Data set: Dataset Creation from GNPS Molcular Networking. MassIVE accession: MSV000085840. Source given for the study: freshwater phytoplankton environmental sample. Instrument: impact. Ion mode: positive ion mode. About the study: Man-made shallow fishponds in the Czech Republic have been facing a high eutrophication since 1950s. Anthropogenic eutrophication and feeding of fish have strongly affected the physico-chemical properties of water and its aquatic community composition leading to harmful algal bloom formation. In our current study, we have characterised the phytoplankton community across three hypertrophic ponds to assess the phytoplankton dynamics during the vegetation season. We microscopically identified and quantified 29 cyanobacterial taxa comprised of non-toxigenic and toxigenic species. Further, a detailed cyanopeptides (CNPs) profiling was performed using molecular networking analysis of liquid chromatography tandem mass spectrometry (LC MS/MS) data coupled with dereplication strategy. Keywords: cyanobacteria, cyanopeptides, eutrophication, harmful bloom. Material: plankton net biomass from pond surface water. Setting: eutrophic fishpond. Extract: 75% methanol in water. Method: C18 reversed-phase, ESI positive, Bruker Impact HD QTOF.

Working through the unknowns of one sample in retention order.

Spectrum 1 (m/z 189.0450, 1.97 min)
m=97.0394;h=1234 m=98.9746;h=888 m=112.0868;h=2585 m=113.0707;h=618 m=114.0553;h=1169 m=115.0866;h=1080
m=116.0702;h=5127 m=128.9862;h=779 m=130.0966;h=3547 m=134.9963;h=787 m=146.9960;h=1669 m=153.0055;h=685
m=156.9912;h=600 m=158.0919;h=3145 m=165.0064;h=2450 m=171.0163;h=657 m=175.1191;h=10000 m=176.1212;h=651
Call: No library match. No formula scored well. Neutral losses: C3H6 to 146.9960. Small ions: 116.0702 C5H10NO2+, 114.0553 C5H8NO2+, 113.0707 C5H9N2O+, 97.0394 C4H5N2O+.

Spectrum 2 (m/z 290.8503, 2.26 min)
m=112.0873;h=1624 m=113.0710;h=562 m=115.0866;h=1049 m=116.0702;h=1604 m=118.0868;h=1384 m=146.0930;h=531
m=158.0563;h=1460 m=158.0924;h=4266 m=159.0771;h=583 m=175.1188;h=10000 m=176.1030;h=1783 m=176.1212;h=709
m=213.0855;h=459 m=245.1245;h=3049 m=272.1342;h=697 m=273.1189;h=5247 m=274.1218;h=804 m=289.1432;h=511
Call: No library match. No formula scored well.

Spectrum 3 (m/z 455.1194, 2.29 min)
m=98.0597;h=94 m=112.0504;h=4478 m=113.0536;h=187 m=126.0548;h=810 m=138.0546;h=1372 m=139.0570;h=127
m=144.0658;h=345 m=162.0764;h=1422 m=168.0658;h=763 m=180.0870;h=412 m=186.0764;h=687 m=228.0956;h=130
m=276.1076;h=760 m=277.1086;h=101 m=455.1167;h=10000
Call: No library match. Tentative formulas, best first: C16H19N6O10+ (93% of fragment height). Small ions: 168.0658 C8H10NO3+, 144.0658 C6H10NO3+, 112.0504 C4H6N3O+.

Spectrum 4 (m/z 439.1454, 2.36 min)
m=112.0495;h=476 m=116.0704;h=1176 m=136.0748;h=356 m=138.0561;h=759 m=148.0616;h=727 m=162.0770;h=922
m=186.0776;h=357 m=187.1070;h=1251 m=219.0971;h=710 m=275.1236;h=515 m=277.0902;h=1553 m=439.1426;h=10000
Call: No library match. No formula scored well. Neutral losses: C6H10O5 to 277.0902. Small ions: 116.0704 C5H10NO2+.

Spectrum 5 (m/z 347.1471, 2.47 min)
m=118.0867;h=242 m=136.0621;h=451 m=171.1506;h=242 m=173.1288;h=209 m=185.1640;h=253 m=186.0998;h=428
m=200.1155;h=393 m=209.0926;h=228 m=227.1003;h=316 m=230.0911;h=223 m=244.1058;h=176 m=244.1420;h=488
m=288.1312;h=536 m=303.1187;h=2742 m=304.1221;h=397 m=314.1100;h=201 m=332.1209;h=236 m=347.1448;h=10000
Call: Likely Porphyra-334, COC1=C(NC(C(=O)O)C(C)O)CC(O)(CO)CC1=NCC(=O)O (C14H22N2O8, [M+H]+). (p = 0.70).
Assigned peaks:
m/z 118.0867 C5H12NO2+
m/z 173.1288 C8H17N2O2+
m/z 185.1640 C10H21N2O+
m/z 209.0926 C10H13N2O3+
m/z 288.1312 C12H20N2O6+•
m/z 303.1187 C12H19N2O7+
m/z 347.1448 precursor
Candidates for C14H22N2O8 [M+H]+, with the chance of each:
Porphyra-334, COC1=C(NC(C(=O)O)C(C)O)CC(O)(CO)CC1=NCC(=O)O, p=0.70
none of these, p=0.30

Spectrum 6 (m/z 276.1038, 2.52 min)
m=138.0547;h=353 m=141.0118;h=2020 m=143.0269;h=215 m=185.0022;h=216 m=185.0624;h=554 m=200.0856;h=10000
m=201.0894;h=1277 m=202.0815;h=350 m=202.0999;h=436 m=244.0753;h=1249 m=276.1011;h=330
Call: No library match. Tentative formulas, best first: C10H18N3O4S+ (80% of fragment height). If right, neutral C10H17N3O4S, [M+H]+. If C10H18N3O4S+: main product ions: 244.0753 C9H14N3O3S+, 202.0999 C8H16N3OS+, 200.0856 C8H14N3OS+, 185.0624 C9H13O2S+, 141.0118 C5H5N2OS+. Neutral losses: CH4O to 244.0753.

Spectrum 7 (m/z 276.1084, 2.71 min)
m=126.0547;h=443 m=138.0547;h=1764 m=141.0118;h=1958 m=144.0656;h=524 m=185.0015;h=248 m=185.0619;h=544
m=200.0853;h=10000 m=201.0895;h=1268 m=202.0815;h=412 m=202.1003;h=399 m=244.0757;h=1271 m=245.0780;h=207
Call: Best ion formula, uncertain: C11H18NO7+. This scan alone may not settle the call. Much of the strong signal is not assigned to this ion.

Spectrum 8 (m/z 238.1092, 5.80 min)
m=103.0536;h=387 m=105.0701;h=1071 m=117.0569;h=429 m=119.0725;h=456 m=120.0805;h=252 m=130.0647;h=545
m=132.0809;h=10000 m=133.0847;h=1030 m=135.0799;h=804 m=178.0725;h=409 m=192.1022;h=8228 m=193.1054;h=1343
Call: Tentatively 2-[(2-methoxyacetyl)amino]-3-phenylpropanoic acid, COCC(=O)NC(Cc1ccccc1)C(=O)O or a related isomer (C12H15NO4, [M+H]+). Class: Carboxylic acids and derivatives. (p = 0.51).
Assigned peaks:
m/z 105.0701 C8H9+
m/z 130.0647 C9H8N+
m/z 132.0809 C9H10N+
m/z 135.0799 C9H11O+
m/z 192.1022 C11H14NO2+
Candidates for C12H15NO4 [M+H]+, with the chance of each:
2-[(2-methoxyacetyl)amino]-3-phenylpropanoic acid, COCC(=O)NC(Cc1ccccc1)C(=O)O, p=0.34
N-lactoyl-phenylalanine, CC(O)C(=O)NC(Cc1ccccc1)C(=O)O, p=0.05
none of these, p=0.61

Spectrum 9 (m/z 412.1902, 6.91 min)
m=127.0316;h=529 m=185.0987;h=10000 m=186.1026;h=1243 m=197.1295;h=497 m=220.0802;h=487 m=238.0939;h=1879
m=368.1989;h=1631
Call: Best ion formula, uncertain: C22H26N3O5+. Much of the strong signal is not assigned to this ion.

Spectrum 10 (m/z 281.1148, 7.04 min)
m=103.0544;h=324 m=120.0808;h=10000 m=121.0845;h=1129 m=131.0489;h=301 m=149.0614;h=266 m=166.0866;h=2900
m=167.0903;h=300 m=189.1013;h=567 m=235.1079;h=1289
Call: Tentatively beta-aspartyl-phenylalanine, NC(CC(=O)NC(Cc1ccccc1)C(=O)O)C(=O)O (C13H16N2O5, [M+H]+). (p = 0.54).
Assigned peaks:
m/z 120.0808 C8H10N+
m/z 166.0866 C9H12NO2+
m/z 189.1013 C11H13N2O+
m/z 235.1079 C12H15N2O3+
Candidates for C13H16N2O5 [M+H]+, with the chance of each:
beta-aspartyl-phenylalanine, NC(CC(=O)NC(Cc1ccccc1)C(=O)O)C(=O)O, p=0.54
Asp-Phe, NC(CC(=O)O)C(=O)NC(Cc1ccccc1)C(=O)O, p=0.06
none of these, p=0.40

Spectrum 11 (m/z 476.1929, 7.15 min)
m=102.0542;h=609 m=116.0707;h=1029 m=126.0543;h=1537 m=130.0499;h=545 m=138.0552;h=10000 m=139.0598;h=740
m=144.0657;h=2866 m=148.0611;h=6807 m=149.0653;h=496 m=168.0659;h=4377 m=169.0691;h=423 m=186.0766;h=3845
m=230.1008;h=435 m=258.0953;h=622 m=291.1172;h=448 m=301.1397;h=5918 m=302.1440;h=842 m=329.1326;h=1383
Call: Tentatively (anNAM)-Ae, CC(=O)NC1C2OCC(O2)C(O)C1OC(C)C(=O)NC(C)C(=O)NC(CCC(=O)O)C(=O)O or a related isomer (C19H29N3O11, [M+H]+). Class: Carboxylic acids and derivatives. (p = 0.58).
Assigned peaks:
m/z 102.0542 C4H8NO2+
m/z 116.0707 C5H10NO2+
m/z 126.0543 C6H8NO2+
m/z 130.0499 C5H8NO3+
m/z 138.0552 C7H8NO2+
m/z 144.0657 C6H10NO3+
m/z 148.0611 C5H10NO4+
m/z 168.0659 C8H10NO3+
m/z 186.0766 C8H12NO4+
m/z 301.1397 C13H21N2O6+
Candidates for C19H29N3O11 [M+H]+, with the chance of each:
(anNAM)-Ae, CC(=O)NC1C2OCC(O2)C(O)C1OC(C)C(=O)NC(C)C(=O)NC(CCC(=O)O)C(=O)O, p=0.18
none of these, p=0.82

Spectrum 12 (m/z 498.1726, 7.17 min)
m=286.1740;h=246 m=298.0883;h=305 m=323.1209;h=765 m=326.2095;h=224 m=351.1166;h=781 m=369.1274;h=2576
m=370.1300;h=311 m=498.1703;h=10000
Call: Tentatively (anNAM)-Ae, CC(=O)NC1C2OCC(O2)C(O)C1OC(C)C(=O)NC(C)C(=O)NC(CCC(=O)O)C(=O)O or a related isomer (C19H29N3O11, [M+Na]+). Class: Carboxylic acids and derivatives. Another ion of the same compound would help confirm this. (p = 0.54).
Assigned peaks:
m/z 286.1740 C11H25N3NaO4+
m/z 323.1209 C13H20N2NaO6+
m/z 351.1166 C14H20N2NaO7+
m/z 369.1274 C14H22N2NaO8+
m/z 498.1703 precursor

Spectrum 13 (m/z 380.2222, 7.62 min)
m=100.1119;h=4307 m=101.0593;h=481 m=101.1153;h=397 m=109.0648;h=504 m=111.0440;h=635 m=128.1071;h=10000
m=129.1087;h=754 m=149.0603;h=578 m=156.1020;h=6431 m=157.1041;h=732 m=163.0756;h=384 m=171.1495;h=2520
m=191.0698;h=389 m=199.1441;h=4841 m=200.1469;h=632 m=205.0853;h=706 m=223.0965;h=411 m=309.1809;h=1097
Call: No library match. No formula scored well. Small ions: 171.1495 C9H19N2O+, 156.1020 C8H14NO2+, 128.1071 C7H14NO+, 109.0648 C7H9O+, 100.1119 C6H14N+.

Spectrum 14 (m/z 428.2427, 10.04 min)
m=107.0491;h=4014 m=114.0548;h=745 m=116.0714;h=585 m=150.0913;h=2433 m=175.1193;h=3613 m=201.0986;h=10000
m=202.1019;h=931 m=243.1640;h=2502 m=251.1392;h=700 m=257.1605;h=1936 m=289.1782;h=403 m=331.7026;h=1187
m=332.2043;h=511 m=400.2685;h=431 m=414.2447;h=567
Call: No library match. No formula scored well. Small ions: 116.0714 C5H10NO2+, 114.0548 C5H8NO2+, 107.0491 C7H7O+.

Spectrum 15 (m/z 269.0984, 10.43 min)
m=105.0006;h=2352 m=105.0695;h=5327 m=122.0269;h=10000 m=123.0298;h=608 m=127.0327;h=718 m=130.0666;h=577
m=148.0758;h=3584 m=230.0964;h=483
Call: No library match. Tentative formulas, best first: C12H17N2O3S+ (81% of fragment height). Small ions: 105.0695 C8H9+.
